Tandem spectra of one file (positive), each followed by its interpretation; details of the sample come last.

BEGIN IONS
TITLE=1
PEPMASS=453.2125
122.059 6 C7H8NO+
130.065 23 C9H8N+
132.080 7 C9H10N+
134.059 6
144.081 8 C10H10N+
150.054 100 C8H8NO2+
151.059 8
152.069 25 C8H10NO2+
157.075 6 C10H9N2+
159.092 22 C10H11N2+
160.093 5
180.100 7
185.068 8
249.101 13 C16H13N2O+
263.116 16 C17H15N2O+
264.120 7
275.115 6
281.127 46 C17H17N2O2+
282.133 10
287.139 37 C16H19N2O3+
288.142 7
290.130 9
291.113 6 C18H15N2O2+
292.143 5 C18H18N3O+
301.097 9
304.167 13
318.124 11 C19H16N3O2+
319.110 5
END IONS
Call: Likely formula C24H28N4O5 ([M+H]+, ion C24H29N4O5+). Elutes at 4.2 min.

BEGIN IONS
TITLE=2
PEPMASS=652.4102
120.081 5
131.071 15
133.086 100 C6H13O3+
134.090 15
137.064 5
139.037 5
167.087 5
175.095 14 C8H15O4+
177.111 79 C8H17O4+
178.113 8
182.080 13 C9H12NO3+
219.121 6 C10H19O5+
221.137 16 C10H21O5+
222.137 7
263.137 5
265.163 9 C12H25O6+
309.187 7 C21H25O2+
329.146 7
344.169 5 C16H26NO7+
347.158 6
371.227 6 C16H35O9+
441.267 5
485.295 6
547.324 8
591.356 5 C26H55O14+ (C2H7NO lost)
635.383 23 C28H59O15+ (NH3 lost)
636.395 10
652.411 12 precursor
END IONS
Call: Tentatively HO-PEG14-OH, OCCOCCOCCOCCOCCOCCOCCOCCOCCOCCOCCOCCOCCOCCO (C28H58O15, [M+NH4]+). Elutes at 4.2 min.
Candidates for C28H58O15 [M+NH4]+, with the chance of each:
- HO-PEG14-OH, OCCOCCOCCOCCOCCOCCOCCOCCOCCOCCOCCOCCOCCOCCO 50%
- none of these 50%

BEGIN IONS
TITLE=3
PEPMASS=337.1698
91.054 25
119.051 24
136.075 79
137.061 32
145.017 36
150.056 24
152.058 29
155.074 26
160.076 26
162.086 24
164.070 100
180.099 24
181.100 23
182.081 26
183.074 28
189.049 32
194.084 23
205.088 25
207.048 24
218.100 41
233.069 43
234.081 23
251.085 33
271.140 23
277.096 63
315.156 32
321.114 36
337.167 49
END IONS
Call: By mass alone: 91.054 C7H7+. Often a marker: 91.054 (benzyl or tropylium); isomers are possible. No confident formula. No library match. Elutes at 4.2 min.

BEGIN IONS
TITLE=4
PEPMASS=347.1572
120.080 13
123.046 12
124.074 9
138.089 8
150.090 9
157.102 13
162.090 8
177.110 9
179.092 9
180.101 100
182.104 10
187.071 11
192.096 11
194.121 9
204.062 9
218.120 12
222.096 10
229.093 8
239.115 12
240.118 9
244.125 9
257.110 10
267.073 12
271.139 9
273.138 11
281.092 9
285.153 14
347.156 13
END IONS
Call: By mass alone: 157.102 C12H13+, 120.080 C8H10N+. No confident formula. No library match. Elutes at 4.3 min.

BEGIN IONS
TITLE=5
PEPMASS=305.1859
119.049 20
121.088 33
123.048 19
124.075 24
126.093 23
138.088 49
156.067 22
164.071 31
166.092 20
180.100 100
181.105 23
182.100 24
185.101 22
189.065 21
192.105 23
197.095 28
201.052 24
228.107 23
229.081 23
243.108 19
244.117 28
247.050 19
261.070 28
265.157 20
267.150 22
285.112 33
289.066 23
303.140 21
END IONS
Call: Best ion formula, uncertain: C17H25N2O3+. Some main peaks are unassigned, so the spectrum may be mixed. Elutes at 4.3 min.

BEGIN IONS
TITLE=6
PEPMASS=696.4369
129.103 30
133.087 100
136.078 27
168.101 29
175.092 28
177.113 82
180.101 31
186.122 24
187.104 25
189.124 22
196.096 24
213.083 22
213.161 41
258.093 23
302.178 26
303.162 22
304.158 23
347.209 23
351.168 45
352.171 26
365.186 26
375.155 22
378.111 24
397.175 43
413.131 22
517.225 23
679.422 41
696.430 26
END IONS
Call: Best ion formula, uncertain: C30H66NO16+. A better scan would help confirm this. Elutes at 4.4 min.

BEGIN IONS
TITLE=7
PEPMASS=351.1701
120.082 9
126.088 8
130.066 8 C9H8N+
131.078 7
136.077 19
137.061 10
144.078 9
145.064 7 C10H9O+
146.066 7
150.088 12
161.075 9
162.090 6
164.075 8
173.065 7
180.101 41 C10H14NO2+
190.085 7 C11H12NO2+
195.152 6
196.053 8
196.096 100 C10H14NO3+
197.095 14 C14H13O+
213.063 6
225.136 6
255.059 6
258.106 6
259.161 7
266.074 7
280.128 6
349.182 6
END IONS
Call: Best ion formula, uncertain: C21H23N2O3+. Elutes at 4.4 min.

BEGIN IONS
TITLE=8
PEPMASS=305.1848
120.079 14 C8H10N+
121.088 9
124.073 3
126.091 5 C7H12NO+
134.095 5 C9H12N+
136.110 5
138.091 19 C8H12NO+
148.052 4
148.074 4
162.088 8
178.055 3
180.101 100 C10H14NO2+
181.105 16
182.109 4
230.120 3
243.112 4 C14H15N2O2+ (C3H10O lost)
244.119 3
END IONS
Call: Best ion formula, uncertain: C17H25N2O3+. A better scan would help confirm this. Elutes at 4.4 min.

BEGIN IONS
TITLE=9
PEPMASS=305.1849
95.084 5
108.078 8
110.098 5
117.068 7
120.079 16
120.097 6
121.089 9
122.091 6
124.073 8
134.100 5
138.091 13 C8H12NO+
139.092 5
150.091 6 C9H12NO+
163.020 6
164.077 5
166.084 8
167.090 5
168.072 5
171.114 5
174.066 5
175.087 5 C10H11N2O+
180.101 100 C10H14NO2+
181.105 12
182.103 5
195.073 6
228.098 7
243.112 11 C14H15N2O2+ (C3H10O lost)
244.116 7
END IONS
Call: Likely formula C17H24N2O3 ([M+H]+, ion C17H25N2O3+). A better scan would help confirm this. Elutes at 4.5 min.

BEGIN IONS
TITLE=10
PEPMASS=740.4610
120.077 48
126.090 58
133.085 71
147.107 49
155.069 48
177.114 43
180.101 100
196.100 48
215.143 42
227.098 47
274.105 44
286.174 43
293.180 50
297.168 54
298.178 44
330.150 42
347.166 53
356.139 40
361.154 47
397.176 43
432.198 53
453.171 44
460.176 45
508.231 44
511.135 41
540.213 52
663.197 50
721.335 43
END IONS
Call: Best ion formula, uncertain: C32H70NO17+. A better scan would help confirm this. Elutes at 4.5 min.

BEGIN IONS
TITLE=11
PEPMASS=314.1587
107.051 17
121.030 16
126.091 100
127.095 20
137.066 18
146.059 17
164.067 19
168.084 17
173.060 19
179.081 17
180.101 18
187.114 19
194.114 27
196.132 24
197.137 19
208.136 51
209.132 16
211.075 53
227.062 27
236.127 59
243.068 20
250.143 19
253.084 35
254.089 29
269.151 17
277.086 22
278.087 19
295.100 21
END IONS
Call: Best ion formula, uncertain: C15H24NO6+. Some main peaks are unassigned, so the spectrum may be mixed. Elutes at 4.5 min.

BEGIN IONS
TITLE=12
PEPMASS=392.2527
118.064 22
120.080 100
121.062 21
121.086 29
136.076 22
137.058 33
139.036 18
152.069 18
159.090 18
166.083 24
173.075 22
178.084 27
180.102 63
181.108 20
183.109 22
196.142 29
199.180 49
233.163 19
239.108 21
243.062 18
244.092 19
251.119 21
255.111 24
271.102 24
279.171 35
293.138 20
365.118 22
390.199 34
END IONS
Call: Best ion formula, uncertain: C21H34N3O4+. A better scan would help confirm this. Elutes at 4.5 min.

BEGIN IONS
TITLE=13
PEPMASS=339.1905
136.076 53 C8H10NO+
137.079 5
164.070 100 C9H10NO2+
165.074 12
182.080 14 C9H12NO3+
END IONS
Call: Best ion formula, uncertain: C17H27N2O5+. This ion alone may not settle the call. Elutes at 4.5 min.

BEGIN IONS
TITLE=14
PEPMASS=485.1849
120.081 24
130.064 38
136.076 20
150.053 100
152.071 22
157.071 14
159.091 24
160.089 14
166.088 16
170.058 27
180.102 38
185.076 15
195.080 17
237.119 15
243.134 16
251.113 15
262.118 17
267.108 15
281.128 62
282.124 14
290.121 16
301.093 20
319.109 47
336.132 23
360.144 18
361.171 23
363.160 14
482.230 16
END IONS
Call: By mass alone: 159.091 C10H11N2+, 152.071 C8H10NO2+, 120.081 C8H10N+. Often a marker: 159.091 (tryptophan immonium), 120.081 (phenylalanine immonium); isomers are possible. No confident formula. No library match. Elutes at 4.5 min.

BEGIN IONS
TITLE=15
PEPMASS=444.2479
122.097 4
126.091 6 C7H12NO+
134.060 6 C8H8NO+
136.076 5 C8H10NO+
150.054 14 C8H8NO2+
152.070 25 C8H10NO2+
153.070 4
154.085 10 C8H12NO2+
166.085 12 C9H12NO2+
168.103 14 C9H14NO2+
180.103 6 C10H14NO2+
227.115 7
228.124 6 C11H18NO4+
229.133 8 C14H17N2O+
241.133 6 C15H17N2O+
242.135 6
275.172 4
283.142 14 C17H19N2O2+
284.131 4
293.184 5 C16H25N2O3+
299.138 10 C17H19N2O3+
301.154 100 C17H21N2O3+
302.156 16
303.155 5
317.147 14 C17H21N2O4+
319.164 6 C17H23N2O4+
426.237 5 C24H32N3O4+ (H2O lost)
444.247 19 precursor
END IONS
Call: Likely formula C24H33N3O5 ([M+H]+, ion C24H34N3O5+). Elutes at 4.7 min.

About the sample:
Sample origin: Homo sapiens
Instrument: maXis
Study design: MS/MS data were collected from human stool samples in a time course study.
Material: stool
Method: maXis instrument, MS/MS
Project: Human Stool Study from Human Stool
Accession: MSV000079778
